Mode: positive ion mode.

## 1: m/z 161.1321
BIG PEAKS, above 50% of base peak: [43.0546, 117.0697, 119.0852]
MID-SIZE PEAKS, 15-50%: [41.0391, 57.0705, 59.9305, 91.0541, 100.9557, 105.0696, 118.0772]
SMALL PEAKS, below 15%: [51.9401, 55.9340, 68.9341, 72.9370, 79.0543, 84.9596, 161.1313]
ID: Ion formula probably C12H17+. Estimated probability 0.87.
Peak assignments: 161.1313: C12H17+ (precursor); 119.0852: C9H11+; 118.0772: C9H10+•; 117.0697: C9H9+; 105.0696: C8H9+; 91.0541: C7H7+; 79.0543: C6H7+; 57.0705: C4H9+; 43.0546: C3H7+; 41.0391: C3H5+

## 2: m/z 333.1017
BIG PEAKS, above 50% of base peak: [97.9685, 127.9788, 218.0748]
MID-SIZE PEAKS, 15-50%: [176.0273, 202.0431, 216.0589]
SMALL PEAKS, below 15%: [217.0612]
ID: Tentative formulas, best first: C15H17N4O3S+ (89% of fragment height). If right, neutral C15H16N4O3S, [M+H]+. Under C15H17N4O3S+: fragment formulas: 218.0748 C11H12N3S+, 216.0589 C11H10N3S+, 202.0431 C10H8N3S+, 176.0273 C8H6N3S+, 97.9685 C3NOS+.

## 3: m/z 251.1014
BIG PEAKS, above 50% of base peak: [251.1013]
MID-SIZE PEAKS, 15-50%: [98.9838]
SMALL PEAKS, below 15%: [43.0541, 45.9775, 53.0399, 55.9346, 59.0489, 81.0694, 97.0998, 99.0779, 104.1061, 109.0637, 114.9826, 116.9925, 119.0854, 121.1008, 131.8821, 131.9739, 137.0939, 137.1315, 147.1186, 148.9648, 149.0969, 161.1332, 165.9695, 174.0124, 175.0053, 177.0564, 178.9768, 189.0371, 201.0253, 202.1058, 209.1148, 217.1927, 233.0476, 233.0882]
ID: Small ions: 121.1008 C9H13+, 119.0854 C9H11+, 81.0694 C6H9+, 59.0489 C3H7O+, 43.0541 C3H7+.

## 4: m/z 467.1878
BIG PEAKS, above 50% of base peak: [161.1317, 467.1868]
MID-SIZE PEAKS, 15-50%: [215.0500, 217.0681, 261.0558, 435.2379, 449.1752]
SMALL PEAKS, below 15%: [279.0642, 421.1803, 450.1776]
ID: Tentative formulas, best first: C22H32ClN4O3S+ (81% of fragment height). Losses from the precursor: H2O to 449.1752. Small ions: 161.1317 C12H17+.

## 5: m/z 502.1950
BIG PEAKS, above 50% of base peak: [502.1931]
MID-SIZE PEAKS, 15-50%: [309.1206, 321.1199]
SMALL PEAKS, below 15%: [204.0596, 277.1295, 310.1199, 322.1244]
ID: Ion formula probably C26H29N3NaO6+. Likely class: Tetrapyrroles and derivatives. Estimated probability 0.61.
Peak assignments: 502.1931: C26H29N3NaO6+ (precursor); 321.1199: C17H18N2NaO3+; 310.1199: C20H17NNaO+; 309.1206: C16H18N2NaO3+; 277.1295: C16H18N2NaO+
Ranked candidates for C26H29N3O6 [M+Na]+: C=CC1=C(C)C(=Cc2[nH]c(Cc3[nH]c(C=O)c(C)c3CCC(=O)O)c(CCC(=O)O)c2C)NC1=O, p=21%; C=CC1=C(C)C(=O)NC1=Cc1[nH]c(Cc2[nH]c(C=O)c(C)c2CCC(=O)O)c(CCC(=O)O)c1C, p=17%; not listed, p=62%

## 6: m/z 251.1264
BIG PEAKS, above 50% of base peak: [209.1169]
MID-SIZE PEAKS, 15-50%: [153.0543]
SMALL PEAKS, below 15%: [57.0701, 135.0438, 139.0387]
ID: C14H19O4+; most likely C14H18O4 as [M+H]+. No structure assigned. Estimated probability 0.78.
Peak assignments: 209.1169: C12H17O3+; 153.0543: C8H9O3+; 139.0387: C7H7O3+; 135.0438: C8H7O2+; 57.0701: C4H9+

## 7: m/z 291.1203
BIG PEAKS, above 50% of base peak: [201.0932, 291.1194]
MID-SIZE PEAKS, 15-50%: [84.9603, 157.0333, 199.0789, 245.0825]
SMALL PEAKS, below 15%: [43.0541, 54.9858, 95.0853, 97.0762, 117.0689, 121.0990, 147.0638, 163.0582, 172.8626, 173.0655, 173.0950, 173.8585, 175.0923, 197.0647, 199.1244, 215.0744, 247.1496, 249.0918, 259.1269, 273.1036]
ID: Ion formula probably C14H20NaO5+. Another ion of the same compound would help confirm this. Some main peaks are unassigned, so the spectrum may be mixed.

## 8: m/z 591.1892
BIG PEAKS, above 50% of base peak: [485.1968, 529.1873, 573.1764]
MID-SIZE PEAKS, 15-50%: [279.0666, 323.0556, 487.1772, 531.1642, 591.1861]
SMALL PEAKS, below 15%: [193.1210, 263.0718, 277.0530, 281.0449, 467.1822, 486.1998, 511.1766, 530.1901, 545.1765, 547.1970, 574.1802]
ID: Tentative formulas, best first: C30H28FN4O8+ (96% of fragment height). Losses from the precursor: H2O to 573.1764.

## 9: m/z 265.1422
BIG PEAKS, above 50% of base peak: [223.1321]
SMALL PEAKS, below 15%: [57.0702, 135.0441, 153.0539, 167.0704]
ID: C15H21O4+; most likely C15H20O4 as [M+H]+. No structure assigned. Estimated probability 0.70.
Peak assignments: 223.1321: C13H19O3+; 167.0704: C9H11O3+; 153.0539: C8H9O3+; 135.0441: C8H7O2+; 57.0702: C4H9+

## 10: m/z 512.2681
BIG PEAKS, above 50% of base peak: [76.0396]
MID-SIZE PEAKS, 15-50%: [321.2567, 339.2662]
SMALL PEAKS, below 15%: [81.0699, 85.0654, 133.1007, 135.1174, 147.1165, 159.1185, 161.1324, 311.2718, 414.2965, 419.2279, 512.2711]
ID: Ion formula probably C26H42NO7S+. Likely class: Steroids and steroid derivatives. Estimated probability 0.72.
Peak assignments: 512.2711: C26H42NO7S+ (precursor); 339.2662: C24H35O+; 321.2567: C24H33+; 311.2718: C23H35+; 161.1324: C12H17+; 147.1165: C11H15+; 135.1174: C10H15+; 133.1007: C10H13+; 85.0654: C5H9O+; 81.0699: C6H9+; 76.0396: C2H6NO2+
Ranked candidates: CC(CCC(=O)NCC(=O)O)C1CCC2C3CC=C4CC(OS(=O)(=O)O)CCC4(C)C3CCC12C as [M+H]+, p=27%; CC(CCC(=O)NCC(=O)O)C1CCC2C3C(O)CC4CC(OS(=O)(=O)O)CCC4(C)C3CCC12C as [M+H-H2O]+, p=5%; not listed, p=68%

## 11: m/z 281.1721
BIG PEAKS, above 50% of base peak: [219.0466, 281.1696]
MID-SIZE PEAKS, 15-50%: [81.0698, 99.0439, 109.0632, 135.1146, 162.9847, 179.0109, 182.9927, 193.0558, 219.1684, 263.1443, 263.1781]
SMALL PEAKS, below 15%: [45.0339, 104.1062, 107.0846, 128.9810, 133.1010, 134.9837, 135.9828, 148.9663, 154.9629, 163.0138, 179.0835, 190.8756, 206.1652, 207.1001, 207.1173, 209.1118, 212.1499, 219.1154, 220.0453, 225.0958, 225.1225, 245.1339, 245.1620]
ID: Losses from the precursor: C6H10O4 to 135.1146. Small ions: 107.0846 C8H11+, 104.1062 C5H14NO+, 99.0439 C5H7O2+, 81.0698 C6H9+, 45.0339 C2H5O+.

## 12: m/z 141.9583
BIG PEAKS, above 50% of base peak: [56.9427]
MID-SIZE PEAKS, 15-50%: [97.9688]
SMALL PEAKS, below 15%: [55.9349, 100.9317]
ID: Likely inorganic or metal-containing ion. Estimated probability 0.80.

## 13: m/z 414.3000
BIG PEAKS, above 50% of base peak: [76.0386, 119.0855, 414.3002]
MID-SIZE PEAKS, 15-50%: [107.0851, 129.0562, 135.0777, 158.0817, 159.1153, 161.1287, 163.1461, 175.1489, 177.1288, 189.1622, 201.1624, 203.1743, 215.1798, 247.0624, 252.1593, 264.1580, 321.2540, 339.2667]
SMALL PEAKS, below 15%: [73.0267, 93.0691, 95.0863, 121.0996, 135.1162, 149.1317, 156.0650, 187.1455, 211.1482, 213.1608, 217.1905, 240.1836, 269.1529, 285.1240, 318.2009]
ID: Composition C26H40NO3+; not identified further. A better scan would help confirm this. Estimated probability 0.98.
Peak assignments: 414.3002: C26H40NO3+ (precursor); 339.2667: C24H35O+; 269.1529: C18H21O2+; 264.1580: C15H22NO3+; 252.1593: C14H22NO3+; 215.1798: C16H23+; 211.1482: C16H19+; 201.1624: C15H21+; 158.0817: C7H12NO3+; 156.0650: C7H10NO3+; 149.1317: C11H17+; 135.1162: C10H15+; 129.0562: C9H7N+•; 119.0855: C9H11+; 107.0851: C8H11+; 95.0863: C7H11+; 93.0691: C7H9+; 76.0386: C2H6NO2+
Ranked candidates for C26H41NO4 [M+H-H2O]+: CC(CCC(=O)NCC(=O)O)C1CCC2C3CC=C4CC(O)CCC4(C)C3CCC12C, p=30%; not listed, p=70%

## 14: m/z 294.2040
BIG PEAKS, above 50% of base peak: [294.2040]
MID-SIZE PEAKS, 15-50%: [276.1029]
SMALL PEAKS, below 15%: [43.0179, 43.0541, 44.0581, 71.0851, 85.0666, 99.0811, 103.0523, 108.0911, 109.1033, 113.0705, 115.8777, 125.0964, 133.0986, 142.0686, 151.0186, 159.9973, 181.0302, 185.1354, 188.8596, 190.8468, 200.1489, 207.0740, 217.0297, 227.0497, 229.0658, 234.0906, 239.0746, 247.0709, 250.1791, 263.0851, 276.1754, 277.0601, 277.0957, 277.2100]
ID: Small ions: 125.0964 C8H13O+, 71.0851 C5H11+, 43.0541 C3H7+, 43.0179 C2H3O+.

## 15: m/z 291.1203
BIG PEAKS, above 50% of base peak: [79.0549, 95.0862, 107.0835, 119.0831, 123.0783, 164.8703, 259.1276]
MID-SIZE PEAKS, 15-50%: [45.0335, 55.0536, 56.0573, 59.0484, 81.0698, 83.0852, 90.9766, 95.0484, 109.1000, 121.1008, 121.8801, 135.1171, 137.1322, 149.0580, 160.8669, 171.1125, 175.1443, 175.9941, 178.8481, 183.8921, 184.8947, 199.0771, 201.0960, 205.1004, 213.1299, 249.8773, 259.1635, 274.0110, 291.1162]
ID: Ion formula probably C14H20NaO5+.

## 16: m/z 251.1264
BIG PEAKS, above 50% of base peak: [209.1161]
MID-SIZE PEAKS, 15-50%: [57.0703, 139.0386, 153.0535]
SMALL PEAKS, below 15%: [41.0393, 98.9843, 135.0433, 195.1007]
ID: C14H19O4+; most likely C14H18O4 as [M+H]+. No structure assigned. Estimated probability 0.75.
Peak assignments: 209.1161: C12H17O3+; 195.1007: C11H15O3+; 153.0535: C8H9O3+; 139.0386: C7H7O3+; 135.0433: C8H7O2+; 57.0703: C4H9+; 41.0393: C3H5+

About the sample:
Organism: Homo sapiens
MS platform: 6545 Q-TOF LC/MS
Study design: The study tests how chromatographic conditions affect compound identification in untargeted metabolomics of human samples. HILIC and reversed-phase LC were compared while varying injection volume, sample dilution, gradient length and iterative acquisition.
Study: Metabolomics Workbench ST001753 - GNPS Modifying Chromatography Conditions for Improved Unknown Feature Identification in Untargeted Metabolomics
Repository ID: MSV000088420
